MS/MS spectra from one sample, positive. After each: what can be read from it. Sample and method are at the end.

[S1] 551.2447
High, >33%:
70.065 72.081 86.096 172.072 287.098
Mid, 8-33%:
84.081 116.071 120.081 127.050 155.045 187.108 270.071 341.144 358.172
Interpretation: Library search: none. No confident formula. By mass alone: 120.081 C8H10N+, 116.071 C5H10NO2+, 86.096 C5H12N+, 84.081 C5H10N+, 72.081 C4H10N+, 70.065 C4H8N+. Commonly read as 120.081 (phenylalanine immonium), 86.096 (leucine or isoleucine immonium), 84.081 (lysine or pipecolate immonium), though other structures fit. It comes off at 2.1 min.

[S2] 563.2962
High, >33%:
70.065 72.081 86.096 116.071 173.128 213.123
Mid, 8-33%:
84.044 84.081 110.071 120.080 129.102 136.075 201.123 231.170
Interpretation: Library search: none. Tentative formulas, best first: C29H43N2O9+, score 0.12. By mass alone: 120.080 C8H10N+, 116.071 C5H10NO2+, 86.096 C5H12N+, 84.081 C5H10N+, 84.044 C4H6NO+, 72.081 C4H10N+, 70.065 C4H8N+. Commonly read as 120.080 (phenylalanine immonium), 86.096 (leucine or isoleucine immonium), 84.081 (lysine or pipecolate immonium), though other structures fit. It comes off at 2.2 min.

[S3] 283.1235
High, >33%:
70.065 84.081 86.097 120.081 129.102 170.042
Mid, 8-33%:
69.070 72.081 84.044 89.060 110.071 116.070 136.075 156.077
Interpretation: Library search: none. No confident formula. By mass alone: 120.081 C8H10N+, 116.070 C5H10NO2+, 86.097 C5H12N+, 84.081 C5H10N+, 84.044 C4H6NO+, 72.081 C4H10N+, 70.065 C4H8N+, 69.070 C5H9+. Commonly read as 120.081 (phenylalanine immonium), 86.097 (leucine or isoleucine immonium), 84.081 (lysine or pipecolate immonium), though other structures fit. It comes off at 1.6 min.

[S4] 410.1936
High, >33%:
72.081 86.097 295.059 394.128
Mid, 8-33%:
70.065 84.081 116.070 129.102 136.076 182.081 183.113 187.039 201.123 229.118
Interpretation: [M+H]+ of C19H27N3O7; a weak lead is Ile-Asp-Tyr, CCC(C)C(N)C(=O)NC(CC(=O)O)C(=O)NC(Cc1ccc(O)cc1)C(=O)O or something close to it. A better scan would help confirm this. Estimated probability 0.51. It comes off at 1.8 min.
Annotated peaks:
m/z 229.118 C10H17N2O4+
m/z 201.123 C9H17N2O3+
m/z 187.039 C11H7O3+
m/z 183.113 C9H15N2O2+
m/z 182.081 C9H12NO3+
m/z 136.076 C8H10NO+
m/z 129.102 C6H13N2O+
m/z 116.070 C5H10NO2+
m/z 86.097 C5H12N+
m/z 84.081 C5H10N+
m/z 72.081 C4H10N+
m/z 70.065 C4H8N+
Structure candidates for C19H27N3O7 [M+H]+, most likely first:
Ile-Asp-Tyr, CCC(C)C(N)C(=O)NC(CC(=O)O)C(=O)NC(Cc1ccc(O)cc1)C(=O)O (0.30)
Leu-Asp-Tyr, CC(C)CC(N)C(=O)NC(CC(=O)O)C(=O)NC(Cc1ccc(O)cc1)C(=O)O (0.07)
something else (0.63)

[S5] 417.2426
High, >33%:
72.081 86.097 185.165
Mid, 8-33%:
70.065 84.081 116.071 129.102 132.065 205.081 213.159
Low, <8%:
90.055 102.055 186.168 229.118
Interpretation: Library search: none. No confident formula. By mass alone: 132.065 C5H10NO3+, 116.071 C5H10NO2+, 102.055 C4H8NO2+, 86.097 C5H12N+, 84.081 C5H10N+, 72.081 C4H10N+, 70.065 C4H8N+. Commonly read as 86.097 (leucine or isoleucine immonium), 84.081 (lysine or pipecolate immonium), 70.065 (proline immonium), though other structures fit. It comes off at 1.1 min.

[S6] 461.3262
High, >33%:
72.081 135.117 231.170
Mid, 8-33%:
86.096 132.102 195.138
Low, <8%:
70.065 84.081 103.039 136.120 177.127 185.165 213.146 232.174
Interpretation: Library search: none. No confident formula. By mass alone: 135.117 C10H15+, 103.039 C4H7O3+, 86.096 C5H12N+, 84.081 C5H10N+, 72.081 C4H10N+, 70.065 C4H8N+. Commonly read as 86.096 (leucine or isoleucine immonium), though other structures fit. It comes off at 2.2 min.

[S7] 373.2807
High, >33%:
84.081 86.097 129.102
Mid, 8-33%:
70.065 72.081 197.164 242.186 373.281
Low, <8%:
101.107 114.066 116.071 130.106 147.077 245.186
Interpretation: [M+H]+ of C18H36N4O4; a weak lead is Lys-Ile-Leu, CCC(C)C(NC(=O)C(N)CCCCN)C(=O)NC(CC(C)C)C(=O)O or something close to it. Class: Polypeptides. Estimated probability 0.52. It comes off at 1.4 min.
Annotated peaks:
m/z 373.281 precursor
m/z 245.186 C12H25N2O3+
m/z 242.186 C12H24N3O2+
m/z 197.164 C11H21N2O+
m/z 147.077 C5H11N2O3+
m/z 129.102 C6H13N2O+
m/z 116.071 C5H10NO2+
m/z 114.066 C4H8N3O+
m/z 101.107 C5H13N2+
m/z 86.097 C5H12N+
m/z 84.081 C5H10N+
m/z 72.081 C4H10N+
m/z 70.065 C4H8N+

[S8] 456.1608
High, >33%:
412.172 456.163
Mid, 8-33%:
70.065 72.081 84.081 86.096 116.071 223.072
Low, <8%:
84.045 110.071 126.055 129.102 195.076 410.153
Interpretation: C20H22N7O6+; most likely C20H21N7O6 as [M+H]+. No structure assigned. Estimated probability 0.74. It comes off at 1.2 min.
Annotated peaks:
m/z 456.163 precursor
m/z 412.172 C19H22N7O4+ loss of CO2
m/z 195.076 C9H11N2O3+
m/z 129.102 C6H13N2O+
m/z 126.055 C6H8NO2+
m/z 116.071 C5H10NO2+
m/z 110.071 C5H8N3+
m/z 86.096 C5H12N+
m/z 84.081 C5H10N+
m/z 84.045 C4H6NO+
m/z 72.081 C4H10N+
m/z 70.065 C4H8N+

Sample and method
Organism or sample type: Mus musculus
Mass spectrometer: Q Exactive
Preparation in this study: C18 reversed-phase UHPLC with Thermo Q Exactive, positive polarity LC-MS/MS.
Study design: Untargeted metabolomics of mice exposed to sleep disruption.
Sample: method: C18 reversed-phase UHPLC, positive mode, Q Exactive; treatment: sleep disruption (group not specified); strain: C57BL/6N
Title: ONR MouseStudy
Keywords: Sleep disruption
